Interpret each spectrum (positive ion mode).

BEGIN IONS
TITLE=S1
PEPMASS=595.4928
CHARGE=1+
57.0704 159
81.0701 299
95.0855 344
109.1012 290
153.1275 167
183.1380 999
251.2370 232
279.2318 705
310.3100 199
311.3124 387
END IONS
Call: Best ion formula, uncertain: C36H67O6+. This spectrum alone may not be enough to confirm it. It comes off at 6.1 min.
Assigned peaks: 57.0704 C4H9+; 81.0701 C6H9+; 95.0855 C7H11+; 109.1012 C8H13+; 153.1275 C10H17O+; 183.1380 C11H19O2+; 251.2370 C17H31O+; 279.2318 C18H31O2+

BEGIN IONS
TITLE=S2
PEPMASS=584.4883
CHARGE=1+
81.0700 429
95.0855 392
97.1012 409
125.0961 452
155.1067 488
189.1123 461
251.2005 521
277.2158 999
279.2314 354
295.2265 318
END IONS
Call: Formula candidates: C34H66NO6+ (score 0.85, explains 100%). Top candidate: [M+NH4]+ of C34H62O6. Assuming C34H66NO6+: fragments: 295.2265 C18H31O3+, 279.2314 C18H31O2+, 277.2158 C18H29O2+, 251.2005 C16H27O2+, 189.1123 C9H17O4+, 155.1067 C9H15O2+, 125.0961 C8H13O+, 97.1012 C7H13+, 95.0855 C7H11+, 81.0700 C6H9+. It comes off at 5.9 min.

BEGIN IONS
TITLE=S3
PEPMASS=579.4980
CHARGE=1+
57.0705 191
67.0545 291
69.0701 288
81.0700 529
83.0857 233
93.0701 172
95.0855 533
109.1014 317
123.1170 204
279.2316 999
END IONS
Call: Formula candidates: C36H67O5+ (score 0.87, explains 96%). Assuming C36H67O5+: fragments: 279.2316 C18H31O2+, 123.1170 C9H15+, 109.1014 C8H13+, 95.0855 C7H11+, 93.0701 C7H9+, 83.0857 C6H11+, 81.0700 C6H9+, 69.0701 C5H9+, 67.0545 C5H7+, 57.0705 C4H9+. It comes off at 6.0 min.

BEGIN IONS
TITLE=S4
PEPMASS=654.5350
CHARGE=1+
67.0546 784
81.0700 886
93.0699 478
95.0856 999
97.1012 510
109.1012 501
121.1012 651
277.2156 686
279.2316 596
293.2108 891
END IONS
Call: Low-mass fragments fit 109.1012 C8H13+, 97.1012 C7H13+, 95.0856 C7H11+, 93.0699 C7H9+, 81.0700 C6H9+, 67.0546 C5H7+. It comes off at 5.8 min.

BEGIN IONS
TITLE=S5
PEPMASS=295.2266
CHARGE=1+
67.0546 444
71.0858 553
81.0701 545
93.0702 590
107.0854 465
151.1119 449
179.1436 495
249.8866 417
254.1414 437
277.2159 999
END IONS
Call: Tentatively the lipid FA 18:3;O (C18H30O3, [M+H]+). It comes off at 8.3 min.
Assigned peaks: 67.0546 C5H7+; 71.0858 C5H11+; 81.0701 C6H9+; 93.0702 C7H9+; 107.0854 C8H11+; 151.1119 C10H15O+; 179.1436 C12H19O+; 277.2159 C18H29O2+ (loss of H2O)

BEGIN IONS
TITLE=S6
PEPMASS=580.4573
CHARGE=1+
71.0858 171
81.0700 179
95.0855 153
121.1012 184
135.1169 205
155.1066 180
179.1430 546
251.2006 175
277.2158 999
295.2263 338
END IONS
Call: Best ion formula, uncertain: C34H62NO6+. It comes off at 5.7 min.
Assigned peaks: 71.0858 C5H11+; 81.0700 C6H9+; 95.0855 C7H11+; 135.1169 C10H15+; 155.1066 C9H15O2+; 179.1430 C12H19O+; 251.2006 C16H27O2+; 277.2158 C18H29O2+; 295.2263 C18H31O3+

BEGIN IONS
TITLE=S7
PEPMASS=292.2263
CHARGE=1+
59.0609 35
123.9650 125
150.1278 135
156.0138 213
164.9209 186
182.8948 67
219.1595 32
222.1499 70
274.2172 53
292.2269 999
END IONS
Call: Best ion formula, uncertain: C18H30NO2+. It comes off at 8.2 min.

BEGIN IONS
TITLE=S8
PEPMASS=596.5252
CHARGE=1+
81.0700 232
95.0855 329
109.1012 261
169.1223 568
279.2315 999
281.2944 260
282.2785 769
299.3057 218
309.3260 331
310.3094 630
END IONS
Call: Best ion formula, uncertain: C36H70NO5+. It comes off at 6.8 min.
Assigned peaks: 81.0700 C6H9+; 95.0855 C7H11+; 109.1012 C8H13+; 169.1223 C10H17O2+; 279.2315 C18H31O2+; 282.2785 C18H36NO+; 310.3094 C20H40NO+

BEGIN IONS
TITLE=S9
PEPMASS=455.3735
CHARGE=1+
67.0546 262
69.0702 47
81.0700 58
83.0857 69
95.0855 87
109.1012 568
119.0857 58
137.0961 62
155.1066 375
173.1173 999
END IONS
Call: Best ion formula, uncertain: C27H51O5+. Another ion of the same compound would help confirm this. It comes off at 5.7 min.
Assigned peaks: 67.0546 C5H7+; 69.0702 C5H9+; 81.0700 C6H9+; 83.0857 C6H11+; 95.0855 C7H11+; 109.1012 C8H13+; 119.0857 C9H11+; 137.0961 C9H13O+; 155.1066 C9H15O2+; 173.1173 C9H17O3+

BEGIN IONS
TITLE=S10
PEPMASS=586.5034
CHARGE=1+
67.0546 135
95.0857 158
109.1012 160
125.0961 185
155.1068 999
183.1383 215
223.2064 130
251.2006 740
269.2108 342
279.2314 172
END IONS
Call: Formula candidates: C34H68NO6+ (score 0.88, explains 96%). Top candidate: [M+NH4]+ of C34H64O6. Assuming C34H68NO6+: peaks explained: 279.2314 C18H31O2+, 269.2108 C16H29O3+, 251.2006 C16H27O2+, 223.2064 C15H27O+, 183.1383 C11H19O2+, 155.1068 C9H15O2+, 125.0961 C8H13O+, 109.1012 C8H13+, 95.0857 C7H11+, 67.0546 C5H7+. It comes off at 6.0 min.

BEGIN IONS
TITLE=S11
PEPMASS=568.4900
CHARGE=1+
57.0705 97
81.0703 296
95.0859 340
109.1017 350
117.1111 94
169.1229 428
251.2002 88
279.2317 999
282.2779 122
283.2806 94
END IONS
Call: Low-mass fragments fit 169.1229 C10H17O2+, 109.1017 C8H13+, 95.0859 C7H11+, 81.0703 C6H9+, 57.0705 C4H9+. Formula candidates: C34H66NO5+ (score 0.29, explains 80%). It comes off at 6.5 min.

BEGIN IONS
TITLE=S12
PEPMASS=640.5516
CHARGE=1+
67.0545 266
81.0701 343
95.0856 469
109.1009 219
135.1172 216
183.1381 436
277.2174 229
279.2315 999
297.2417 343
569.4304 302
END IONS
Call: Formula candidates: C38H74NO6+ (score 0.82, explains 91%). Top candidate: [M+NH4]+ of C38H70O6. Assuming C38H74NO6+: fragments: 297.2417 C18H33O3+, 279.2315 C18H31O2+, 277.2174 C18H29O2+, 183.1381 C11H19O2+, 135.1172 C10H15+, 109.1009 C8H13+, 95.0856 C7H11+, 81.0701 C6H9+, 67.0545 C5H7+. It comes off at 6.0 min.

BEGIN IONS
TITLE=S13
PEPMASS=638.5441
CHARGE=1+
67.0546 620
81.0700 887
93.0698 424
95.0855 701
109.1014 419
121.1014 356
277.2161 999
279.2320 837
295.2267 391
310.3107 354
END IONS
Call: Low-mass fragments fit 109.1014 C8H13+, 95.0855 C7H11+, 93.0698 C7H9+, 81.0700 C6H9+, 67.0546 C5H7+. It comes off at 5.9 min.

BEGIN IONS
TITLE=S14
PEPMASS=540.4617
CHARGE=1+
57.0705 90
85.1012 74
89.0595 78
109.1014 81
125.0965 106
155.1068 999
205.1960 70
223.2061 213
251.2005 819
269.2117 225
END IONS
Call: Best ion formula, uncertain: C32H62NO5+. It comes off at 6.3 min.
Assigned peaks: 57.0705 C4H9+; 85.1012 C6H13+; 109.1014 C8H13+; 125.0965 C8H13O+; 155.1068 C9H15O2+; 205.1960 C15H25+; 223.2061 C15H27O+; 251.2005 C16H27O2+; 269.2117 C16H29O3+

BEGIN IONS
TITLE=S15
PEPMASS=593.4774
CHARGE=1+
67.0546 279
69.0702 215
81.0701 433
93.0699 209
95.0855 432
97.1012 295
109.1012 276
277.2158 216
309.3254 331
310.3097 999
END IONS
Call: Best ion formula, uncertain: C36H65O6+. It comes off at 5.8 min.
Assigned peaks: 67.0546 C5H7+; 69.0702 C5H9+; 81.0701 C6H9+; 93.0699 C7H9+; 95.0855 C7H11+; 97.1012 C7H13+; 109.1012 C8H13+; 277.2158 C18H29O2+

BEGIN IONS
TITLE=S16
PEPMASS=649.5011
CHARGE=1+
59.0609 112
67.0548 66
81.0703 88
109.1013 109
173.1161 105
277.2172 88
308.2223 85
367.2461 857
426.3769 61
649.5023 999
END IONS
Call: Best ion formula, uncertain: C37H70NaO7+. It comes off at 6.0 min.
Assigned peaks: 67.0548 C5H7+; 81.0703 C6H9+; 109.1013 C8H13+; 277.2172 C18H29O2+; 649.5023 C37H70NaO7+ (precursor)

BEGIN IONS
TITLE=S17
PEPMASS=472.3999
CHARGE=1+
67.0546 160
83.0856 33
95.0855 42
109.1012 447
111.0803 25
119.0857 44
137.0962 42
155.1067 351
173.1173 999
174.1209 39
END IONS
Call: Formula candidates: C27H54NO5+ (score 0.84, explains 88%). Assuming C27H54NO5+: fragment formulas: 173.1173 C9H17O3+, 155.1067 C9H15O2+, 137.0962 C9H13O+, 119.0857 C9H11+, 109.1012 C8H13+, 95.0855 C7H11+, 67.0546 C5H7+. It comes off at 5.7 min.

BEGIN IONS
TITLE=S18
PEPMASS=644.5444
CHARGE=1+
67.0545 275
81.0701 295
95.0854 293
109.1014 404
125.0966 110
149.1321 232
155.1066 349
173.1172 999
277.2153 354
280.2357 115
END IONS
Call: Formula candidates: C37H74NO7+ (score 0.86, explains 92%). Assuming C37H74NO7+: peaks explained: 277.2153 C18H29O2+, 173.1172 C9H17O3+, 155.1066 C9H15O2+, 149.1321 C11H17+, 125.0966 C8H13O+, 109.1014 C8H13+, 95.0854 C7H11+, 81.0701 C6H9+, 67.0545 C5H7+. It comes off at 6.0 min.

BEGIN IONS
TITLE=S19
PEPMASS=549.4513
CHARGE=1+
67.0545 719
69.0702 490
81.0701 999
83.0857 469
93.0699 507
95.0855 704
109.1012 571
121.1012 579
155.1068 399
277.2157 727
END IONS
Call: Likely formula C34H60O5 ([M+H]+, ion C34H61O5+). It comes off at 5.8 min.
Assigned peaks: 67.0545 C5H7+; 69.0702 C5H9+; 81.0701 C6H9+; 83.0857 C6H11+; 93.0699 C7H9+; 95.0855 C7H11+; 109.1012 C8H13+; 155.1068 C9H15O2+; 277.2157 C18H29O2+

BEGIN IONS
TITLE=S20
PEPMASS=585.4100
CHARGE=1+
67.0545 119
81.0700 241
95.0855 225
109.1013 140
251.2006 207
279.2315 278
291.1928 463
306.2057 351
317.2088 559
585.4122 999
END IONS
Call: Low-mass fragments fit 109.1013 C8H13+, 95.0855 C7H11+, 81.0700 C6H9+, 67.0545 C5H7+. Formula candidates: C31H57N2O8+ (score 0.23, explains 100%). It comes off at 5.8 min.

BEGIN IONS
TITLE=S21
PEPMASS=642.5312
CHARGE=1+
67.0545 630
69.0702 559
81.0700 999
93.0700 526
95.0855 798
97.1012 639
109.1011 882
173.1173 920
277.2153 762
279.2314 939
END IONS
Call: Formula candidates: C37H72NO7+ (score 0.60, explains 100%). Assuming C37H72NO7+: fragment formulas: 279.2314 C18H31O2+, 277.2153 C18H29O2+, 173.1173 C9H17O3+, 109.1011 C8H13+, 97.1012 C7H13+, 95.0855 C7H11+, 93.0700 C7H9+, 81.0700 C6H9+, 69.0702 C5H9+, 67.0545 C5H7+. It comes off at 5.9 min.

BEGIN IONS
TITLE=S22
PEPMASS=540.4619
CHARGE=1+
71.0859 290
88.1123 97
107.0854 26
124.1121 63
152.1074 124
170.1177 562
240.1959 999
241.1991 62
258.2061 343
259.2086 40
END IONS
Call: Best ion formula, uncertain: C32H62NO5+. It comes off at 5.8 min.
Assigned peaks: 71.0859 C5H11+; 88.1123 C5H14N+; 124.1121 C8H14N+; 152.1074 C9H14NO+; 170.1177 C9H16NO2+; 240.1959 C14H26NO2+; 258.2061 C14H28NO3+

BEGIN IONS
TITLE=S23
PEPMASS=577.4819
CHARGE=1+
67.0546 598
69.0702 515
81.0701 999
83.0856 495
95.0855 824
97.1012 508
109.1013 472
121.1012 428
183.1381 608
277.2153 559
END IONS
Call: Best ion formula, uncertain: C36H65O5+. It comes off at 6.1 min.
Assigned peaks: 67.0546 C5H7+; 69.0702 C5H9+; 81.0701 C6H9+; 83.0856 C6H11+; 95.0855 C7H11+; 97.1012 C7H13+; 109.1013 C8H13+; 183.1381 C11H19O2+; 277.2153 C18H29O2+

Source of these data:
Source given for the study: environmental samples
Acquired on: Q Exactive
Preparation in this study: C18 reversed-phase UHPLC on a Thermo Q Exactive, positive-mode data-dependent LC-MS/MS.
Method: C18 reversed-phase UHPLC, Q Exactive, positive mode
Data set: EMP 500 Metabolomics
Tags: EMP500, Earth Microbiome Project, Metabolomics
